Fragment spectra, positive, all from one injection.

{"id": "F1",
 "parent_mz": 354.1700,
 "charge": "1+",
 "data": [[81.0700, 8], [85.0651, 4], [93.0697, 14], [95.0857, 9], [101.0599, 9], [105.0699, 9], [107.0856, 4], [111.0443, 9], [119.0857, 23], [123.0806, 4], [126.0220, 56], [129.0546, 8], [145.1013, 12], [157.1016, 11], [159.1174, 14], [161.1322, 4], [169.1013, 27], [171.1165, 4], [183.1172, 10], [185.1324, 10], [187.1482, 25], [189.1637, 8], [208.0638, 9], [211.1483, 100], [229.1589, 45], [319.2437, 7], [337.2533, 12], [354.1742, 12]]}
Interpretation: By mass alone: 169.1013 C13H13+, 159.1174 C12H15+, 157.1016 C12H13+, 145.1013 C11H13+, 129.0546 C6H9O3+, 119.0857 C9H11+, 111.0443 C6H7O2+, 105.0699 C8H9+, 101.0599 C5H9O2+, 95.0857 C7H11+, 93.0697 C7H9+, 81.0700 C6H9+. tR 250 s.

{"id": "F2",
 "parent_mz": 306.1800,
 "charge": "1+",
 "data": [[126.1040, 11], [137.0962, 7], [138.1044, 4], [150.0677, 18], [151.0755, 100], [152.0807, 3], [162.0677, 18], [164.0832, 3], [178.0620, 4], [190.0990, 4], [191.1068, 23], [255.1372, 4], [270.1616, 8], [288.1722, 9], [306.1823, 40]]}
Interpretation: Tentative formulas, best first: C16H24N3O3+ 0.76. Top candidate: [M+H]+ of C16H23N3O3. Under C16H24N3O3+: peaks explained: 288.1722 C16H22N3O2+, 270.1616 C16H20N3O+, 191.1068 C12H15O2+, 151.0755 C9H11O2+, 137.0962 C9H13O+. tR 254 s.

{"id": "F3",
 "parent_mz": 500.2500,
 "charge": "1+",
 "data": [[126.0220, 40], [128.0179, 9], [141.0183, 13, "C6H5O4+"], [147.0766, 4], [151.0755, 100, "C9H11O2+"], [152.0790, 4], [159.1171, 5, "C12H15+"], [163.0751, 4, "C10H11O2+"], [175.0755, 13, "C11H11O2+"], [177.0912, 6, "C11H13O2+"], [191.1068, 37, "C12H15O2+"], [203.1064, 6, "C13H15O2+"], [209.1325, 4, "C16H17+"], [217.0861, 4], [261.1849, 4, "C17H25O2+"], [271.1693, 16, "C18H23O2+"], [289.1797, 60, "C18H25O3+"], [290.1832, 5], [307.1901, 9, "C18H27O4+"], [319.2416, 5], [320.2454, 6], [337.2528, 9], [338.2561, 12], [356.2672, 4], [372.1935, 4], [463.2713, 10], [464.2688, 6], [481.2820, 4]]}
Interpretation: C24H38NO10+; most likely C24H34O10 as [M+NH4]+. No structure assigned. (p = 0.71). tR 253 s.

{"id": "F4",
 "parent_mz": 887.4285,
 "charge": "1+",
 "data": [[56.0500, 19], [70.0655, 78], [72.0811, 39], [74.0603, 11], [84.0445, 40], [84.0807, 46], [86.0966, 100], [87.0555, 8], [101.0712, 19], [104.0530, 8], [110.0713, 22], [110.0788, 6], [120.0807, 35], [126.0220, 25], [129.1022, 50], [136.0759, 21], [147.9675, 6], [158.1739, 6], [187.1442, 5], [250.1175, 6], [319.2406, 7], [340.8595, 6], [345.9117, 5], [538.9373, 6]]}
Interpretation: By mass alone: 136.0759 C8H10NO+, 120.0807 C8H10N+, 110.0713 C5H8N3+, 101.0712 C4H9N2O+, 87.0555 C3H7N2O+, 86.0966 C5H12N+, 84.0807 C5H10N+, 84.0445 C4H6NO+, 74.0603 C3H8NO+, 72.0811 C4H10N+, 70.0655 C4H8N+, 56.0500 C3H6N+. Possible markers: 136.0759 (tyrosine immonium), 120.0807 (phenylalanine immonium), 110.0713 (histidine immonium). tR 253 s.

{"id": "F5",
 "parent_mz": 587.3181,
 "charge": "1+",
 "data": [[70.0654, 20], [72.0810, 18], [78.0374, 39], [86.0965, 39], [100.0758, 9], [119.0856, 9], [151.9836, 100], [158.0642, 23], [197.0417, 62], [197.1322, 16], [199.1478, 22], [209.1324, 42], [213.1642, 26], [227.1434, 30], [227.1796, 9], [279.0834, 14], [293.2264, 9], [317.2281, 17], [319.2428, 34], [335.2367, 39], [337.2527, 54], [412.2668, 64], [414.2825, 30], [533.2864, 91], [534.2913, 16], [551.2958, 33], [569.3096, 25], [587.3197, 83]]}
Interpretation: Neutral losses: H2O to 569.3096, 2 H2O to 551.2958, 3 H2O to 533.2864. Tentative formulas, best first: C29H51N2O6S2+ 0.55. Top candidate: [M+H]+ of C29H50N2O6S2. Under C29H51N2O6S2+: fragment formulas: 569.3096 C29H49N2O5S2+, 551.2958 C29H47N2O4S2+, 533.2864 C29H45N2O3S2+, 414.2825 C26H40NOS+, 412.2668 C26H38NOS+, 337.2527 C16H37N2O3S+, 335.2367 C16H35N2O3S+, 317.2281 C24H29+, 227.1796 C17H23+, 227.1434 C16H19O+, 213.1642 C16H21+, 199.1478 C15H19+, 197.1322 C15H17+, 158.0642 C7H12NOS+, 151.9836 C3H6NO2S2+, 119.0856 C9H11+, 100.0758 C5H10NO+, 86.0965 C5H12N+, 78.0374 C2H8NS+, 72.0810 C4H10N+, 70.0654 C4H8N+. tR 250 s.

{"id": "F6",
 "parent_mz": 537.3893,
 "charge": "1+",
 "data": [[84.0809, 39, "C5H10N+"], [86.0965, 5, "C5H12N+"], [128.0707, 5, "C6H10NO2+"], [129.1022, 29], [130.0863, 24, "C6H12NO2+"], [147.1128, 22, "C6H15N2O2+"], [148.0040, 100], [209.1324, 8, "C16H17+"], [211.1480, 3], [213.1637, 5, "C16H21+"], [227.1433, 6, "C16H19O+"], [319.2419, 9], [337.2525, 16], [411.2509, 9, "C21H35N2O6+"], [412.2526, 6], [483.3580, 20, "C30H47N2O3+ (loss of 3 H2O)"], [484.2487, 3], [484.3607, 3], [501.3689, 14, "C30H49N2O4+ (loss of 2 H2O)"], [502.2598, 11], [519.3792, 10, "C30H51N2O5+ (loss of H2O)"], [520.2703, 6], [537.3902, 64, "C30H53N2O6+ precursor"]]}
Interpretation: Likely Lys-CA, CC(CCC(=O)NC(CCCCN)C(=O)O)C1CCC2C3C(O)CC4CC(O)CCC4(C)C3CC(O)C12C or a close isomer (C30H52N2O6, [M+H]+). (p = 0.82). tR 240 s.
Candidates for C30H52N2O6 [M+H]+, with the chance of each: 31% Lys-CA, CC(CCC(=O)NC(CCCCN)C(=O)O)C1CCC2C3C(O)CC4CC(O)CCC4(C)C3CC(O)C12C; 69% something else

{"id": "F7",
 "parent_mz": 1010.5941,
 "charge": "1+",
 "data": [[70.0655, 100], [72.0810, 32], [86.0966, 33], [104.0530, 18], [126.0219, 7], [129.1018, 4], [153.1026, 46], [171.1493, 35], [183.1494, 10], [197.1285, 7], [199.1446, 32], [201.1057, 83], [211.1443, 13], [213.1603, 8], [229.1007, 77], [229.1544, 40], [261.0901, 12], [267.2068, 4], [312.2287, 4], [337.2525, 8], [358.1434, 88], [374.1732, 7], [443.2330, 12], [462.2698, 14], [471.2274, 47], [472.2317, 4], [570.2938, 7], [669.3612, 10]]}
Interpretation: By mass alone: 171.1493 C9H19N2O+, 153.1026 C8H13N2O+, 86.0966 C5H12N+, 72.0810 C4H10N+, 70.0655 C4H8N+. Possible markers: 86.0966 (leucine or isoleucine immonium), 70.0655 (proline immonium). tR 249 s.

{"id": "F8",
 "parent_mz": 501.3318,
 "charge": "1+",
 "data": [[84.0446, 10, "C4H6NO+"], [86.0967, 6, "C5H12N+"], [126.0221, 15], [128.0179, 18], [129.0658, 18, "C5H9N2O2+"], [130.0500, 23, "C5H8NO3+"], [141.0181, 14, "C6H5O4+"], [147.0766, 31, "C5H11N2O3+"], [148.0039, 16], [151.0755, 100, "C9H11O2+"], [152.0789, 21], [159.1169, 6, "C12H15+"], [175.0755, 11, "C11H11O2+"], [191.1068, 33, "C12H15O2+"], [192.1101, 10], [199.1486, 6, "C15H19+"], [209.1325, 10, "C16H17+"], [213.1640, 8, "C16H21+"], [271.1700, 12, "C18H23O2+"], [289.1797, 47, "C18H25O3+"], [290.1832, 25], [295.2061, 6, "C21H27O+"], [307.1898, 7, "C18H27O4+"], [319.2416, 21, "C24H31+"], [337.2527, 42, "C24H33O+"], [338.2559, 7], [464.2712, 9], [483.3232, 18, "C29H43N2O4+ (loss of H2O)"]]}
Interpretation: Likely Gln-CA, CC(CCC(=O)NC(CCC(N)=O)C(=O)O)C1CCC2C3C(O)CC4CC(O)CCC4(C)C3CC(O)C12C or a close isomer (C29H48N2O7, [M+H-2H2O]+). A better scan would help confirm this. (p = 0.76). tR 254 s.
Candidates for C29H48N2O7 [M+H-2H2O]+, with the chance of each: 42% Gln-CA, CC(CCC(=O)NC(CCC(N)=O)C(=O)O)C1CCC2C3C(O)CC4CC(O)CCC4(C)C3CC(O)C12C; 58% something else

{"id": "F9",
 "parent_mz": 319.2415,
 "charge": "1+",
 "data": [[95.0853, 2, "C7H11+"], [105.0697, 1], [109.1015, 2, "C8H13+"], [159.1169, 2, "C12H15+"], [185.1327, 1], [209.1327, 37, "C16H17+"], [210.1351, 4], [211.1484, 3, "C16H19+"], [223.1479, 5, "C17H19+ (loss of C7H12)"], [237.1641, 2, "C18H21+ (loss of C6H10)"], [263.1785, 4, "C20H23+ (loss of C4H8)"], [277.1945, 1], [319.2421, 100, "C24H31+ precursor"]]}
Interpretation: Ion formula probably C24H31+. A better scan would help confirm this. (p = 0.74). tR 251 s.

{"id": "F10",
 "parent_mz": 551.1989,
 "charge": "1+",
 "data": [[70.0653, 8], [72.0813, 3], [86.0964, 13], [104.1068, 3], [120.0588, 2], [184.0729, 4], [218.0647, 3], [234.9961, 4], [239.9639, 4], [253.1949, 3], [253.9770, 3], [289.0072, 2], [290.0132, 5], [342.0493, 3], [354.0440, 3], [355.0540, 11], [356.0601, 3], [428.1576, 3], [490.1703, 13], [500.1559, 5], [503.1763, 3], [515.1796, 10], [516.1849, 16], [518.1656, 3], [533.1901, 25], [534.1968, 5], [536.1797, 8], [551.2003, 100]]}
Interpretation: Neutral losses: H2O to 533.1901, 2 H2O to 515.1796. By mass alone: 104.1068 C5H14NO+, 86.0964 C5H12N+, 72.0813 C4H10N+, 70.0653 C4H8N+. Possible markers: 70.0653 (proline immonium). Tentative formulas, best first: C24H31N4O11+ 0.21. tR 245 s.

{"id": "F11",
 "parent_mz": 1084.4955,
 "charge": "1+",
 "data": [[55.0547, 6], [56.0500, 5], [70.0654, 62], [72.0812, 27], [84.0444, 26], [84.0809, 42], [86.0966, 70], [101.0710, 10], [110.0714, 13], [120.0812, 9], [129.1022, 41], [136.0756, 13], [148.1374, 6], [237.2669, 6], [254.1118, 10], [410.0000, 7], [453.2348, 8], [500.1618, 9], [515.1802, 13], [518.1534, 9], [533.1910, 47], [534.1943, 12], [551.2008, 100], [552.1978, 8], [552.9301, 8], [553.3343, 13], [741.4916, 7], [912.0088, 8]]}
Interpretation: By mass alone: 120.0812 C8H10N+, 110.0714 C5H8N3+, 101.0710 C4H9N2O+, 86.0966 C5H12N+, 84.0809 C5H10N+, 84.0444 C4H6NO+, 72.0812 C4H10N+, 70.0654 C4H8N+, 56.0500 C3H6N+, 55.0547 C4H7+. Possible markers: 86.0966 (leucine or isoleucine immonium), 84.0809 (lysine or pipecolate immonium), 84.0444 (glutamate or glutamine fragment). tR 251 s.

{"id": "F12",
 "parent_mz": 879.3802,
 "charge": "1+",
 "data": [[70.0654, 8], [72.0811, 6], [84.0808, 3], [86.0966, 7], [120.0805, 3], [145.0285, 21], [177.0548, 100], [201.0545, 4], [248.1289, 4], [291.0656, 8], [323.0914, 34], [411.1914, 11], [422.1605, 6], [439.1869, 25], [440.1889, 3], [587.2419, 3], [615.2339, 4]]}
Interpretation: By mass alone: 86.0966 C5H12N+, 72.0811 C4H10N+, 70.0654 C4H8N+. tR 243 s.

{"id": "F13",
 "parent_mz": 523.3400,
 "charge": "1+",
 "data": [[70.0655, 17, "C4H8N+"], [72.0809, 6, "C4H10N+"], [86.0965, 17, "C5H12N+"], [87.0554, 10, "C3H7N2O+"], [88.0394, 3], [110.0712, 3], [120.0805, 11, "C8H10N+"], [133.0607, 42, "C4H9N2O3+"], [147.1164, 3], [148.0040, 100], [149.9997, 17], [159.1164, 3], [209.1327, 5, "C16H17+"], [213.1641, 3], [227.1438, 4, "C16H19O+"], [319.2425, 15], [337.2522, 54], [338.2531, 4], [452.2800, 4], [469.3060, 30, "C28H41N2O4+ (loss of 3 H2O)"], [486.2656, 25], [487.2653, 6], [504.2687, 4]]}
Interpretation: Likely Asn-CA, CC(CCC(=O)NC(CC(N)=O)C(=O)O)C1CCC2C3C(O)CC4CC(O)CCC4(C)C3CC(O)C12C or a close isomer (C28H46N2O7, [M+H]+). (p = 0.86). tR 254 s.
Candidates for C28H46N2O7 [M+H]+, with the chance of each: 24% Asn-CA, CC(CCC(=O)NC(CC(N)=O)C(=O)O)C1CCC2C3C(O)CC4CC(O)CCC4(C)C3CC(O)C12C; 76% something else

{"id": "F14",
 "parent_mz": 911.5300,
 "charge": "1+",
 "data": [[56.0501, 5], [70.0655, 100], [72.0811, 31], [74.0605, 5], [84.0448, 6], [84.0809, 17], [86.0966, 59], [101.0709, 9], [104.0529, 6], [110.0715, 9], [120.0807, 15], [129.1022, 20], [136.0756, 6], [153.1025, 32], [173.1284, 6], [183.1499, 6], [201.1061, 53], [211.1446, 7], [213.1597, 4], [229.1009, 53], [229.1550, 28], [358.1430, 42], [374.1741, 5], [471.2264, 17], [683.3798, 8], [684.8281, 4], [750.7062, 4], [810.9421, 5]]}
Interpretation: By mass alone: 153.1025 C8H13N2O+, 120.0807 C8H10N+, 110.0715 C5H8N3+, 101.0709 C4H9N2O+, 86.0966 C5H12N+, 84.0809 C5H10N+, 84.0448 C4H6NO+, 72.0811 C4H10N+, 70.0655 C4H8N+, 56.0501 C3H6N+. Possible markers: 86.0966 (leucine or isoleucine immonium), 84.0809 (lysine or pipecolate immonium), 70.0655 (proline immonium). tR 242 s.

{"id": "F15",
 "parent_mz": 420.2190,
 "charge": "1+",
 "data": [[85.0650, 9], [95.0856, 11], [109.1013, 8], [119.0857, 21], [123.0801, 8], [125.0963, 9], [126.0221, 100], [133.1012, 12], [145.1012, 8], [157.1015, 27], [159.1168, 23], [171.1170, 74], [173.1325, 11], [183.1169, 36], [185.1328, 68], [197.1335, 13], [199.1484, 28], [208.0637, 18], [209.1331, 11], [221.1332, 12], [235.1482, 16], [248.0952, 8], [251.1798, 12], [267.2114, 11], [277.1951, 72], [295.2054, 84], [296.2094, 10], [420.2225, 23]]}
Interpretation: By mass alone: 173.1325 C13H17+, 171.1170 C13H15+, 159.1168 C12H15+, 157.1015 C12H13+, 145.1012 C11H13+, 133.1012 C10H13+, 125.0963 C8H13O+, 119.0857 C9H11+, 109.1013 C8H13+, 95.0856 C7H11+, 85.0650 C5H9O+. Tentative formulas, best first: C23H34NO4S+ 0.30. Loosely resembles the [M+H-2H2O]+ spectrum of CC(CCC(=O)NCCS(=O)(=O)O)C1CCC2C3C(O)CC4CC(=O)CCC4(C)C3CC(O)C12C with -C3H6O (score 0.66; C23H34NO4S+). tR 246 s.

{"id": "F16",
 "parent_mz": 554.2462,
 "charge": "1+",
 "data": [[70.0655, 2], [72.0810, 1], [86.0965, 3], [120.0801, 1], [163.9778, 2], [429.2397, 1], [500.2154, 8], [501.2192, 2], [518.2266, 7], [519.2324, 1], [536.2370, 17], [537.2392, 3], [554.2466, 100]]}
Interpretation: Neutral losses: H2O to 536.2370, 2 H2O to 518.2266, 3 H2O to 500.2154. By mass alone: 86.0965 C5H12N+, 70.0655 C4H8N+. Possible markers: 86.0965 (leucine or isoleucine immonium). tR 248 s.

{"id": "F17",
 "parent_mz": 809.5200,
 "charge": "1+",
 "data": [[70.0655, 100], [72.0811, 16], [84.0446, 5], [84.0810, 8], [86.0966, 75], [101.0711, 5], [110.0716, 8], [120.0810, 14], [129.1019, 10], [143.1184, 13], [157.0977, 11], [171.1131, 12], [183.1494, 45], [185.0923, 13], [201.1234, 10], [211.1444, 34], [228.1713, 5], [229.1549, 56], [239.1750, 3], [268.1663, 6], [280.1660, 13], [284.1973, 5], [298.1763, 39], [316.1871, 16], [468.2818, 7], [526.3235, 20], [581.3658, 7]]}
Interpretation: By mass alone: 171.1131 C8H15N2O2+, 157.0977 C7H13N2O2+, 143.1184 C7H15N2O+, 120.0810 C8H10N+, 86.0966 C5H12N+, 84.0810 C5H10N+, 84.0446 C4H6NO+, 72.0811 C4H10N+, 70.0655 C4H8N+. Possible markers: 86.0966 (leucine or isoleucine immonium), 70.0655 (proline immonium). tR 238 s.

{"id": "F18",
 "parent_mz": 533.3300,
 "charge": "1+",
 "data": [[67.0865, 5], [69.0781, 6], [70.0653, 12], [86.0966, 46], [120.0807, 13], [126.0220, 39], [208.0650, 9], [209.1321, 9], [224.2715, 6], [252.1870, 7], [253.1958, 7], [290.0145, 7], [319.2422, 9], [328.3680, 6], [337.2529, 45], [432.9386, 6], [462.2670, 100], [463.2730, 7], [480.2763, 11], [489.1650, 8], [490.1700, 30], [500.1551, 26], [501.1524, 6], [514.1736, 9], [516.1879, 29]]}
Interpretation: By mass alone: 120.0807 C8H10N+, 86.0966 C5H12N+, 70.0653 C4H8N+. Possible markers: 86.0966 (leucine or isoleucine immonium). tR 245 s.

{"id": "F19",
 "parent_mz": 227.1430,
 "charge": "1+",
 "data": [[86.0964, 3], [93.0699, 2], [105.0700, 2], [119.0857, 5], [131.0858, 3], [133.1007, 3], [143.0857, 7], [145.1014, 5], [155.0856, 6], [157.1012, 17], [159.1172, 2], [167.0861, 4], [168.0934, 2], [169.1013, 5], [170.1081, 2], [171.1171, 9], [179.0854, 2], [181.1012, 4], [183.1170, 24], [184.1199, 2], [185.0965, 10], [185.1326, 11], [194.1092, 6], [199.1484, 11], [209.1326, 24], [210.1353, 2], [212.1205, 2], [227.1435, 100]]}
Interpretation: Neutral losses: H2O to 209.1326, CO to 199.1484, C2H2O to 185.1326, C3H6 to 185.0965. By mass alone: 171.1171 C13H15+, 169.1013 C13H13+, 159.1172 C12H15+, 157.1012 C12H13+, 155.0856 C12H11+, 145.1014 C11H13+, 143.0857 C11H11+, 133.1007 C10H13+, 131.0858 C10H11+, 119.0857 C9H11+, 105.0700 C8H9+, 93.0699 C7H9+. tR 246 s.

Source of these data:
Species: Mus musculus
Mass spectrometer: Q Exactive
Extract: methanol-water (1:1)
Material: jejunum
Method: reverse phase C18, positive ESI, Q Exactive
Dataset: ABX 3D Mouse Plates 1-16
